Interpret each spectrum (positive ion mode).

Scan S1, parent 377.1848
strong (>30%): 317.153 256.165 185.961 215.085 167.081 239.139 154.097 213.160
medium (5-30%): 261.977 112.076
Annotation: Small ions: 154.097 C7H12N3O+. No formula scored well. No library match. Eluted at 174 s.

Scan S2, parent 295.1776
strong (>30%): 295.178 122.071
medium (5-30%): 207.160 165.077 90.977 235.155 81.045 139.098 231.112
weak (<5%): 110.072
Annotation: Precursor loses C2H4O2 to 235.155. Small ions: 81.045 C4H5N2+. Formula candidates: C14H23N4O3+ 0.09. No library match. Eluted at 178 s.

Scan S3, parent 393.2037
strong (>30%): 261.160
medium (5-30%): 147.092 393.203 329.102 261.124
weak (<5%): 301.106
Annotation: Best ion formula, uncertain: C21H25N6O2+. This scan alone may not settle the call. Eluted at 178 s.
Peak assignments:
- 147.092 = C9H11N2+
- 261.160 = C15H21N2O2+
- 393.203 = C21H25N6O2+ (precursor)

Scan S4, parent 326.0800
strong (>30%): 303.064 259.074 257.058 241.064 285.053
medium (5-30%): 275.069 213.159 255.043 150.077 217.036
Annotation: Probably not a sample metabolite as such: iron adduct ion, FeC12H20N3O4+. This scan alone may not settle the call. Eluted at 181 s.

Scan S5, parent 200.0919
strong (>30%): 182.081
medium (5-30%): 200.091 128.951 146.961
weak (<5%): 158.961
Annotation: Best ion formula, uncertain: C9H14NO4+. Another ion of the same compound would help confirm this. Eluted at 181 s.
Peak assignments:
- 182.081 = C9H12NO3+ (loss of H2O)
- 200.091 = C9H14NO4+ (precursor)

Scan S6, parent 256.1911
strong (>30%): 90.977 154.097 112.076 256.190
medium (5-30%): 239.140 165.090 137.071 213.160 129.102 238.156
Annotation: Small ions: 112.076 C6H10NO+. No formula scored well. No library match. Eluted at 182 s.

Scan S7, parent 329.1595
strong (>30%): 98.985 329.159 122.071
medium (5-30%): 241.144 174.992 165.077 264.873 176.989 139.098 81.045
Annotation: Small ions: 139.098 C6H11N4+, 81.045 C4H5N2+. No formula scored well. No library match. Eluted at 182 s.

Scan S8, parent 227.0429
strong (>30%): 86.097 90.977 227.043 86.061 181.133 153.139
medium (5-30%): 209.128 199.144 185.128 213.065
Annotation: Small ions: 86.061 C4H8NO+. No formula scored well. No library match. Eluted at 183 s.

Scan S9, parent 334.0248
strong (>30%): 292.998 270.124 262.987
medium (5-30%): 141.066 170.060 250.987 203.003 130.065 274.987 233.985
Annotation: Small ions: 130.065 C9H8N+. No formula scored well. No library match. Eluted at 183 s.

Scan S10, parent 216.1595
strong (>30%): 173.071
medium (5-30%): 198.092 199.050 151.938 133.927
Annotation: Best ion formula, uncertain: C11H22NO3+. Some main peaks are unassigned, so the spectrum may be mixed. Eluted at 184 s.

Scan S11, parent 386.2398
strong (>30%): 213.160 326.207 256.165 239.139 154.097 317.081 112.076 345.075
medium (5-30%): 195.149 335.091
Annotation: Likely formula C17H31N5O5 ([M+H]+, ion C17H32N5O5+). Class: Carboxylic acids and derivatives. Another ion of the same compound would help confirm this. Eluted at 185 s.
Peak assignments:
- 112.076 = C6H10NO+
- 154.097 = C7H12N3O+
- 195.149 = C11H19N2O+
- 213.160 = C11H21N2O2+
- 239.139 = C12H19N2O3+
- 256.165 = C12H22N3O3+
- 326.207 = C16H28N3O4+ (loss of CH4N2O)

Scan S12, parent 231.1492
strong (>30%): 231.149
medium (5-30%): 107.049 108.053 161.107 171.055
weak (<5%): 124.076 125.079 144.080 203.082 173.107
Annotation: Likely formula C14H18N2O ([M+H]+, ion C14H19N2O+). Eluted at 189 s.
Peak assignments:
- 107.049 = C7H7O+
- 124.076 = C7H10NO+
- 144.080 = C10H10N+ (loss of C4H9NO)
- 161.107 = C10H13N2+ (loss of C4H6O)
- 173.107 = C11H13N2+ (loss of C3H6O)
- 231.149 = C14H19N2O+ (precursor)

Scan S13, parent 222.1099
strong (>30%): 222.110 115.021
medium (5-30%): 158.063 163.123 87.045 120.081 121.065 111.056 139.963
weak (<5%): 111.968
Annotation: Ion formula C10H17NNaO3+; adduct and structure open. Another ion of the same compound would help confirm this. Eluted at 190 s.

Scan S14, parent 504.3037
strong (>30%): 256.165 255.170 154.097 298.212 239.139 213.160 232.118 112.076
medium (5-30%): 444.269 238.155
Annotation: Small ions: 154.097 C7H12N3O+. Formula candidates: C22H42N5O8+ 0.25. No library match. Eluted at 191 s.

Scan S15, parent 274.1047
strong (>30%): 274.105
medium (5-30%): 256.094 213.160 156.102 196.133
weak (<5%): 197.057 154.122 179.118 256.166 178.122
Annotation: Best ion formula, uncertain: C13H17NNaO4+. Eluted at 191 s.
Peak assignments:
- 154.122 = C9H16NO+
- 156.102 = C8H14NO2+
- 178.122 = C11H16NO+ (loss of C2HNaO3)
- 197.057 = C11H10NaO2+ (loss of C2H7NO2)
- 256.094 = C13H15NNaO3+ (loss of H2O)
- 274.105 = C13H17NNaO4+ (precursor)

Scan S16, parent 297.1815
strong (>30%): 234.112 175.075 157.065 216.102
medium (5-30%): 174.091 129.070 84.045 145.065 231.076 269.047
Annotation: Likely formula C15H21NO4 ([M+NH4]+, ion C15H25N2O4+). Eluted at 192 s.
Peak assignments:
- 84.045 = C4H6NO+
- 129.070 = C10H9+
- 145.065 = C10H9O+
- 157.065 = C11H9O+
- 216.102 = C13H14NO2+ (loss of C2H11NO2)
- 234.112 = C13H16NO3+ (loss of C2H9NO)

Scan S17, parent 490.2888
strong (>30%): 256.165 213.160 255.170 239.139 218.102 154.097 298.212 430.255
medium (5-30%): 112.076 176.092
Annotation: Small ions: 154.097 C7H12N3O+. Formula candidates: C21H40N5O8+ 0.14. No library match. Eluted at 194 s.

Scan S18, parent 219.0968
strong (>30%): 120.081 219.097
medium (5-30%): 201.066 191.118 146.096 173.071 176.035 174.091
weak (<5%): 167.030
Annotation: Small ions: 146.096 C10H12N+, 120.081 C8H10N+. Possible markers: 120.081 (phenylalanine immonium). No formula scored well. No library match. Eluted at 194 s.

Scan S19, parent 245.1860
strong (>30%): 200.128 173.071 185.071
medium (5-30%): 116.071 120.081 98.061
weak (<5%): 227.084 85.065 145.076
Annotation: Best ion formula, uncertain: C12H25N2O3+. Eluted at 194 s.
Peak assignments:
- 85.065 = C5H9O+
- 98.061 = C5H8NO+
- 116.071 = C5H10NO2+
- 120.081 = C8H10N+
- 200.128 = C10H18NO3+ (loss of C2H7N)

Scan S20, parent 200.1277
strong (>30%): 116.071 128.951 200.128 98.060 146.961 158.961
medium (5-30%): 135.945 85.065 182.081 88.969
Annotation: Likely formula C10H17NO3 ([M+H]+, ion C10H18NO3+). Eluted at 195 s.

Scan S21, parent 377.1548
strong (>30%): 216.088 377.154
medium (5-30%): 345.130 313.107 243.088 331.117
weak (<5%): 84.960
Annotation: Best ion formula, uncertain: C16H21N6O5+. Eluted at 198 s.
Peak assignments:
- 243.088 = C12H11N4O2+
- 345.130 = C15H17N6O4+ (loss of CH4O)
- 377.154 = C16H21N6O5+ (precursor)
Candidates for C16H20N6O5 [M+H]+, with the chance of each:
- COC(=O)NC(CCc1c(C)nc2n(C)c3nc[nH]c3c(=O)n12)C(=O)OC 0.49
- other 0.51

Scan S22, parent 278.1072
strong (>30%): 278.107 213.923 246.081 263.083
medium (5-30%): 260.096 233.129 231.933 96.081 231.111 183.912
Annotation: Best ion formula, uncertain: C12H16N5OS+. Another ion of the same compound would help confirm this. Eluted at 200 s.
Peak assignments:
- 96.081 = C6H10N+
- 231.111 = C11H13N5O+•
- 233.129 = C11H15N5O+•
- 246.081 = C11H12N5S+ (loss of CH4O)
- 260.096 = C12H14N5S+ (loss of H2O)
- 263.083 = C11H13N5OS+•
- 278.107 = C12H16N5OS+ (precursor)

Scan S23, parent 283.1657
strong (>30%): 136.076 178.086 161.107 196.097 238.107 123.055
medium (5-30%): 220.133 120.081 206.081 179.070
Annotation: Best ion formula, uncertain: C14H23N2O4+. Eluted at 203 s.
Peak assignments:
- 120.081 = C8H10N+
- 123.055 = C6H7N2O+
- 136.076 = C8H10NO+
- 161.107 = C10H13N2+
- 178.086 = C10H12NO2+
- 179.070 = C10H11O3+
- 196.097 = C10H14NO3+ (loss of C4H9NO)
- 206.081 = C11H12NO3+ (loss of C3H11NO)
- 220.133 = C13H18NO2+ (loss of CH5NO2)
- 238.107 = C12H16NO4+ (loss of C2H7N)

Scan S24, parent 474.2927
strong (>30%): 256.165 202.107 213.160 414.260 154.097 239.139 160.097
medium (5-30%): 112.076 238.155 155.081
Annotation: Best ion formula, uncertain: C21H40N5O7+. Eluted at 205 s.
Peak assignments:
- 112.076 = C6H10NO+
- 154.097 = C7H12N3O+
- 155.081 = C7H11N2O2+
- 160.097 = C7H14NO3+
- 202.107 = C9H16NO4+
- 213.160 = C11H21N2O2+
- 238.155 = C12H20N3O2+
- 239.139 = C12H19N2O3+
- 256.165 = C12H22N3O3+
- 414.260 = C20H36N3O6+ (loss of CH4N2O)

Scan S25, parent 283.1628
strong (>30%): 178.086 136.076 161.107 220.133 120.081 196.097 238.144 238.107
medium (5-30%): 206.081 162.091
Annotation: No formula scored well. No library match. Eluted at 205 s.

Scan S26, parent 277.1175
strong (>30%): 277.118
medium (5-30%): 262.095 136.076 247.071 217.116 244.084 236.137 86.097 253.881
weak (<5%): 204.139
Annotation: Small ions: 86.097 C5H12N+. Possible markers: 86.097 (leucine or isoleucine immonium). Formula candidates: C14H17N2O4+ 0.15. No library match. Eluted at 206 s.

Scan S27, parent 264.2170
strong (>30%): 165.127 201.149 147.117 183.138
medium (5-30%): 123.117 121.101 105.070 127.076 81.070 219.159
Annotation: Best ion formula, uncertain: C13H30NO4+. Eluted at 207 s.
Peak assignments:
- 81.070 = C6H9+
- 105.070 = C8H9+
- 121.101 = C9H13+
- 123.117 = C9H15+
- 127.076 = C7H11O2+
- 147.117 = C11H15+
- 165.127 = C11H17O+ (loss of C2H13NO3)
- 183.138 = C11H19O2+ (loss of C2H11NO2)
- 201.149 = C11H21O3+ (loss of C2H9NO)
- 219.159 = C11H23O4+ (loss of C2H7N)

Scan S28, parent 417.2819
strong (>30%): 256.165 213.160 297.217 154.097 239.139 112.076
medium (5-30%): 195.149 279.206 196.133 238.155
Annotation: Small ions: 154.097 C7H12N3O+. Formula candidates: C18H37N6O5+ 0.10. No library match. Eluted at 207 s.

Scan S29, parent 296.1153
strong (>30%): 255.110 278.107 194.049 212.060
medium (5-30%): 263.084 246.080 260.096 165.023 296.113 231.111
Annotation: No formula scored well. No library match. Eluted at 209 s.

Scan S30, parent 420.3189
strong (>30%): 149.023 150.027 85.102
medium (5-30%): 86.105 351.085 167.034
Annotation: Likely formula C26H42O4 ([M+H]+, ion C26H43O4+). The selected precursor is its M+1 isotope peak. Eluted at 210 s.

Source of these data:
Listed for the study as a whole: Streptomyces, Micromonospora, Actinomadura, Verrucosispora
Mass spectrometer: Q Exactive
Study design: Marine actinomycete strains isolated from sediments were cultured under identical conditions and their ethyl acetate crude extracts profiled by untargeted LC-MS/MS. The study compares metabolite profiles across strains and genera to assess the influence of taxonomy.
Sample: method: Q Exactive, C18, positive mode; strain: PTE-034; time: 7 days; extract: ethyl acetate; material: bacterial culture crude extract; medium: medium A1
Study: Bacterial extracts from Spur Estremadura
